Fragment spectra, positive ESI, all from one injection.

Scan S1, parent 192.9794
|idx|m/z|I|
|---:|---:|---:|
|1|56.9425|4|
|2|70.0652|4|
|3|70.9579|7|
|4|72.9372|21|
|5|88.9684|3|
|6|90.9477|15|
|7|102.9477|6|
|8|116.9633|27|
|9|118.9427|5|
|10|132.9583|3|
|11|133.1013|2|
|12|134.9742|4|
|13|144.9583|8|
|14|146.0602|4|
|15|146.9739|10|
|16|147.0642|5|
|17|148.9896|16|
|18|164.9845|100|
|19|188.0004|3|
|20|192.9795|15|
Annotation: Probably not a sample metabolite as such: iron adduct ion, FeC4H9O5+. Retention 106 s.

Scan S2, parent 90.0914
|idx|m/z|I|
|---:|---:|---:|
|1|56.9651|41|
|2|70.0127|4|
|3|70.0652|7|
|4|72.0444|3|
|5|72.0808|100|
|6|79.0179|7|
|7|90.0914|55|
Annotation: [M+H]+ of C4H11NO; a weak lead is Dimethylethanolamine, CN(C)CCO or something close to it. Class: Organonitrogen compounds. Retention 109 s.
Annotated peaks: 90.0914 = precursor; 72.0808 = C4H10N+
Possible structures for C4H11NO [M+H]+ (probability): Dimethylethanolamine, CN(C)CCO (49%); none of these (51%)

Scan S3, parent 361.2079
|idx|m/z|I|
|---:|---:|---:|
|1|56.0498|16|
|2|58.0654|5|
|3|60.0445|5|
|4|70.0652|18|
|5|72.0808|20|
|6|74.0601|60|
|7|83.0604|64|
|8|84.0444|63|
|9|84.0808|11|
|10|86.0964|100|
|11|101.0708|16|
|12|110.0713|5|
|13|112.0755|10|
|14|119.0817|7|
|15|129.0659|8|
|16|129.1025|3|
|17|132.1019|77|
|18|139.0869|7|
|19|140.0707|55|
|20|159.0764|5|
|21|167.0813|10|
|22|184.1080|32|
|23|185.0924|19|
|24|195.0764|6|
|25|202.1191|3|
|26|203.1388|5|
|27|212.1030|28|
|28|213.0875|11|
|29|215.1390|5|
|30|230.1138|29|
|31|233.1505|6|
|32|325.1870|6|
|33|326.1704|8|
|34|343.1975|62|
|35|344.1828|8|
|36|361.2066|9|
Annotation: [M+H]+ of C15H28N4O6; a weak lead is Gln-Thr-Leu, CC(C)CC(NC(=O)C(NC(=O)C(N)CCC(N)=O)C(C)O)C(=O)O or something close to it. Retention 112 s.
Annotated peaks: 361.2066 = precursor; 344.1828 = C15H26N3O6+; 343.1975 = C15H27N4O5+; 326.1704 = C15H24N3O5+; 325.1870 = C15H25N4O4+; 233.1505 = C10H21N2O4+; 230.1138 = C9H16N3O4+; 215.1390 = C10H19N2O3+; 213.0875 = C9H13N2O4+; 212.1030 = C9H14N3O3+; 203.1388 = C9H19N2O3+; 195.0764 = C9H11N2O3+; 185.0924 = C8H13N2O3+; 184.1080 = C8H14N3O2+; 167.0813 = C8H11N2O2+; 159.0764 = C6H11N2O3+; 140.0707 = C7H10NO2+; 139.0869 = C7H11N2O+; 132.1019 = C6H14NO2+; 129.0659 = C5H9N2O2+; 119.0817 = C4H11N2O2+; 112.0755 = C6H10NO+; 110.0713 = C5H8N3+; 101.0708 = C4H9N2O+; 86.0964 = C5H12N+; 84.0808 = C5H10N+; 84.0444 = C4H6NO+; 83.0604 = C4H7N2+; 74.0601 = C3H8NO+; 72.0808 = C4H10N+; 70.0652 = C4H8N+; 60.0445 = C2H6NO+; 58.0654 = C3H8N+; 56.0498 = C3H6N+
Possible structures for C15H28N4O6 [M+H]+ (probability): Gln-Thr-Leu, CC(C)CC(NC(=O)C(NC(=O)C(N)CCC(N)=O)C(C)O)C(=O)O (30%); Gln-Thr-Ile, CCC(C)C(NC(=O)C(NC(=O)C(N)CCC(N)=O)C(C)O)C(=O)O (11%); none of these (59%)

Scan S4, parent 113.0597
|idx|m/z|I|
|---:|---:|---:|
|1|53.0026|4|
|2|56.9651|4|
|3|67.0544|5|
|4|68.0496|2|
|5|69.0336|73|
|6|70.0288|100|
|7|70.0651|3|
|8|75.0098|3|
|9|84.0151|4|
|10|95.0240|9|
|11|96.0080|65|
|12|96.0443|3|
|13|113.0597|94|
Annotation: The ion is C6H9O2+. Retention 103 s.

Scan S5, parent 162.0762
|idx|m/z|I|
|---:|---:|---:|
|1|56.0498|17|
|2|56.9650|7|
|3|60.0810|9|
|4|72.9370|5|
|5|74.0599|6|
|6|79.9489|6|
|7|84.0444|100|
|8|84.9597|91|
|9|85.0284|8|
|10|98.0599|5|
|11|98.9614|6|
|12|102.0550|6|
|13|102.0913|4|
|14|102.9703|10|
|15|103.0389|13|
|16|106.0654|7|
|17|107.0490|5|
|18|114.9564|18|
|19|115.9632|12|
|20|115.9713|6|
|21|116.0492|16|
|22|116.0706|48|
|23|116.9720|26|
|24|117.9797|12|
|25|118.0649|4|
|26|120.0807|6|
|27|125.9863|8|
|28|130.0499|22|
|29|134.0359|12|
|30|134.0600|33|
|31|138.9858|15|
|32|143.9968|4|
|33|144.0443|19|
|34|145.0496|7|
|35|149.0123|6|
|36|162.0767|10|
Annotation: Tentatively Glutamic acid gamma methyl ester, COC(=O)CCC(N)C(=O)O (C6H11NO4, [M+H]+). Retention 109 s.

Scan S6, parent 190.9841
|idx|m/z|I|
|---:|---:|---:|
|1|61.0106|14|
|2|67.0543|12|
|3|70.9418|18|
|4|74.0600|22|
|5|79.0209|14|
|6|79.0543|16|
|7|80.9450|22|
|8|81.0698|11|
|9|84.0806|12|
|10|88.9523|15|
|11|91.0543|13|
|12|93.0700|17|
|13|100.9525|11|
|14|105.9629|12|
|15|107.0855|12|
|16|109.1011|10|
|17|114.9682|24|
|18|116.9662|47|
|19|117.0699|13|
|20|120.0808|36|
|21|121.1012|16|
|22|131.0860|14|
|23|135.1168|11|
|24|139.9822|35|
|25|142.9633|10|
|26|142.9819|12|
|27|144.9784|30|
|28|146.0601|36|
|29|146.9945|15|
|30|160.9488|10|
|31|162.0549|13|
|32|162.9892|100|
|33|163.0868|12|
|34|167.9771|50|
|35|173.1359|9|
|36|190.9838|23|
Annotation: Likely inorganic or metal-containing ion. A better scan would help confirm this. Retention 106 s.

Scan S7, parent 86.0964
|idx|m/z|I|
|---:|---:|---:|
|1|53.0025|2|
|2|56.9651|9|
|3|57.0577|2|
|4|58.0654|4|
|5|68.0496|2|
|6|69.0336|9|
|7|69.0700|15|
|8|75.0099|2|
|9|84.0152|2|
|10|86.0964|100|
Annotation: C5H12N+; most likely C5H11N as [M+H]+. No structure assigned. Retention 108 s.

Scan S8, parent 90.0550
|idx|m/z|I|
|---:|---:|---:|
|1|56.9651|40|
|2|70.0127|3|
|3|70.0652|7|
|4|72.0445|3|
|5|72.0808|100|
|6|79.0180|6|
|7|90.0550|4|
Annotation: The ion is C3H8NO2+. May be an in-source fragment. Some main peaks are unassigned, so the spectrum may be mixed. Retention 103 s.

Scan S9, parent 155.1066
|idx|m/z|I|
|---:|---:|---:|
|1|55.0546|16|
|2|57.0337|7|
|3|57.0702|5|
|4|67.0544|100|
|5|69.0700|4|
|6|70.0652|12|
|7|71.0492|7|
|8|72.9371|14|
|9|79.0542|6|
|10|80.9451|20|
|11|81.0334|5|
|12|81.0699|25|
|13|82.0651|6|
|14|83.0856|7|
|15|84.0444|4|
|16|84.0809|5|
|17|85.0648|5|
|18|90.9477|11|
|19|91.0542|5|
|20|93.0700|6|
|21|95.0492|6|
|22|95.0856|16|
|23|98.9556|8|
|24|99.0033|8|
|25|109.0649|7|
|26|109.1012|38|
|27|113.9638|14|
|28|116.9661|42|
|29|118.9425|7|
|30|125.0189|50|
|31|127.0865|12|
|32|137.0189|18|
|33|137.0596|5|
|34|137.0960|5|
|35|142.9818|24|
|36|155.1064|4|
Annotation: Precursor loses CH2O2 to 109.1012, C2H4O2 to 95.0856. Small ions: 127.0865 C6H11N2O+, 109.1012 C8H13+, 109.0649 C7H9O+, 95.0856 C7H11+, 95.0492 C6H7O+, 93.0700 C7H9+, 84.0809 C5H10N+, 83.0856 C6H11+, 82.0651 C5H8N+, 81.0699 C6H9+, 79.0542 C6H7+, 71.0492 C4H7O+, 67.0544 C5H7+, 57.0702 C4H9+, 57.0337 C3H5O+, 55.0546 C4H7+. Retention 113 s.

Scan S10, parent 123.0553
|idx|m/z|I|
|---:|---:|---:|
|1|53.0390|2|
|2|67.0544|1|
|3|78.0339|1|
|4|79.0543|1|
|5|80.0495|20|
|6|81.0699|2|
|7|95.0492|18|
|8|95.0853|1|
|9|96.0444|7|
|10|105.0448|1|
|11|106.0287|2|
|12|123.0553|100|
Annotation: [M+H]+ of C6H6N2O; a weak lead is Nicotinamide, NC(=O)c1cccnc1 or something close to it. Class: Pyridines and derivatives. Retention 109 s.
Annotated peaks: 123.0553 = precursor; 106.0287 = C6H4NO+; 96.0444 = C5H6NO+; 80.0495 = C5H6N+; 67.0544 = C5H7+; 53.0390 = C4H5+
Possible structures for C6H6N2O [M+H]+ (probability): Nicotinamide, NC(=O)c1cccnc1 (42%); none of these (58%)

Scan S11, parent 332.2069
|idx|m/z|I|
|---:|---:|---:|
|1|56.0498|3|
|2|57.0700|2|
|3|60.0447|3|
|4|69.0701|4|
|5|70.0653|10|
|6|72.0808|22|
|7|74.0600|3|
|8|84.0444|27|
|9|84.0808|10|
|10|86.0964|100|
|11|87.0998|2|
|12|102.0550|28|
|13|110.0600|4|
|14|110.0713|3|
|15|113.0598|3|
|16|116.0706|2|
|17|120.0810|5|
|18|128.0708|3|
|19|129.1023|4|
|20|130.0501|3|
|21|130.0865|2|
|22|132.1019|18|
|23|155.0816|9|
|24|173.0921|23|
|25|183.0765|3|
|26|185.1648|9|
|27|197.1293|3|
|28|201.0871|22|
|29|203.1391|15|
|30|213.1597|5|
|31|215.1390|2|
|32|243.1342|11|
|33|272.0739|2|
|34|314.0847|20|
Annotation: C16H30NO6+; most likely C16H29NO6 as [M+H]+. No structure assigned. A better scan would help confirm this. Retention 110 s.
Annotated peaks: 132.1019 = C6H14NO2+; 120.0810 = C8H10N+; 102.0550 = C4H8NO2+; 86.0964 = C5H12N+; 84.0808 = C5H10N+; 84.0444 = C4H6NO+; 72.0808 = C4H10N+; 70.0653 = C4H8N+; 69.0701 = C5H9+
Possible structures for C16H29NO6 [M+H]+ (probability): 3-hydroxyundecanoyl glutamic acid, CCCCCCCCC(O)CC(=O)NC(CCC(=O)O)C(=O)O (in silico) (12%); none of these (88%)

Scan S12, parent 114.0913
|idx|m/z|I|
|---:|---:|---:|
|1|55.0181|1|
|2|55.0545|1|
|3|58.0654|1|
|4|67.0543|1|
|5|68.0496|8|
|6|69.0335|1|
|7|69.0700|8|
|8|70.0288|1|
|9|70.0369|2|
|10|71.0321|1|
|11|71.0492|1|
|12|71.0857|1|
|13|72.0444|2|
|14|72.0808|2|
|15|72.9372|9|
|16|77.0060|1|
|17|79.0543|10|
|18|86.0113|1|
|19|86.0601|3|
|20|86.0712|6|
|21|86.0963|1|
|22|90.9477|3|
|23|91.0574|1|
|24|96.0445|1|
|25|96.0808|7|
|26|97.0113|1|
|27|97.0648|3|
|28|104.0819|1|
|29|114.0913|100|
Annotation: Tentatively Caprolactam, OC1=NCCCCC1 (C6H11NO, [M+H]+). Retention 106 s.
Annotated peaks: 114.0913 = precursor; 97.0648 = C6H9O+; 96.0808 = C6H10N+; 86.0963 = C5H12N+; 86.0601 = C4H8NO+; 79.0543 = C6H7+; 72.0808 = C4H10N+; 72.0444 = C3H6NO+; 71.0857 = C5H11+; 71.0492 = C4H7O+; 70.0288 = C3H4NO+; 69.0700 = C5H9+; 69.0335 = C4H5O+; 68.0496 = C4H6N+; 67.0543 = C5H7+; 58.0654 = C3H8N+; 55.0545 = C4H7+; 55.0181 = C3H3O+
Possible structures (probability): Caprolactam, OC1=NCCCCC1 as [M+H]+ (68%); Aminocaproic acid, NCCCCCC(=O)O as [M+H-H2O]+ (4%); none of these (28%)

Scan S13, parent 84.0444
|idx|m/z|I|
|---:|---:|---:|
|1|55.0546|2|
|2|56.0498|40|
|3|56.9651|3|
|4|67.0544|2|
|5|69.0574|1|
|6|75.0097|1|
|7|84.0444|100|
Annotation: C4H6NO+; most likely C4H5NO as [M+H]+. No structure assigned. A better scan would help confirm this. Retention 109 s.
Annotated peaks: 84.0444 = precursor; 56.0498 = C3H6N+

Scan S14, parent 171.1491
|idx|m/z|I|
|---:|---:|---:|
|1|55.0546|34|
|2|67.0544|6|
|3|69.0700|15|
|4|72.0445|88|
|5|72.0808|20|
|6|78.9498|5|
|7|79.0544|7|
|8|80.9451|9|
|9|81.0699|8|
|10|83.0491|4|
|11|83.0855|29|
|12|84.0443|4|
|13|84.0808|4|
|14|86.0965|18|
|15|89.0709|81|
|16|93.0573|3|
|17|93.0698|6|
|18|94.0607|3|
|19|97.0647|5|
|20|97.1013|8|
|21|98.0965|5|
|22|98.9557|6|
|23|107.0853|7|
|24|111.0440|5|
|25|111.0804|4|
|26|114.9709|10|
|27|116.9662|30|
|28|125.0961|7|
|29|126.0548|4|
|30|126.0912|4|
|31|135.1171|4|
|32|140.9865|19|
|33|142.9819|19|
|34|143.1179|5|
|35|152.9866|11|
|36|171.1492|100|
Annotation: C9H19N2O+; most likely C9H18N2O as [M+H]+. No structure assigned. Retention 110 s.
Annotated peaks: 171.1492 = precursor; 143.1179 = C7H15N2O+; 126.0912 = C7H12NO+; 125.0961 = C8H13O+; 111.0804 = C7H11O+; 107.0853 = C8H11+; 98.0965 = C6H12N+; 97.1013 = C7H13+; 97.0647 = C6H9O+; 93.0698 = C7H9+; 89.0709 = C3H9N2O+; 86.0965 = C5H12N+; 84.0808 = C5H10N+; 84.0443 = C4H6NO+; 83.0855 = C6H11+; 83.0491 = C5H7O+; 81.0699 = C6H9+; 79.0544 = C6H7+; 72.0808 = C4H10N+; 72.0445 = C3H6NO+; 69.0700 = C5H9+; 67.0544 = C5H7+; 55.0546 = C4H7+
Possible structures for C9H18N2O [M+H]+ (probability): 3-Cyclohexyl-1,1-dimethylurea, CN(C)C(=O)NC1CCCCC1 (26%); none of these (74%)

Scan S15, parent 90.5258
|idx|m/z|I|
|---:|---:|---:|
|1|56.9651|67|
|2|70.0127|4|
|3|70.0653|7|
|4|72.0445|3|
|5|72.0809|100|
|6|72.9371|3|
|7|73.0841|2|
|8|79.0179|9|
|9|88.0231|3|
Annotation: Unassigned. Retention 106 s.

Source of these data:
Organism: Mus musculus
Mass spectrometer: Q Exactive
Material: large intestine tissue
Health: Chagas disease
Setting: 7.5 cm from anus
Method: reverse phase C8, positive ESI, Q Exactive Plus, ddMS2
Treatment: Trypanosoma cruzi infection
Time: 89 days post infection
Project: Mice GIMap Large-Intestine Positive
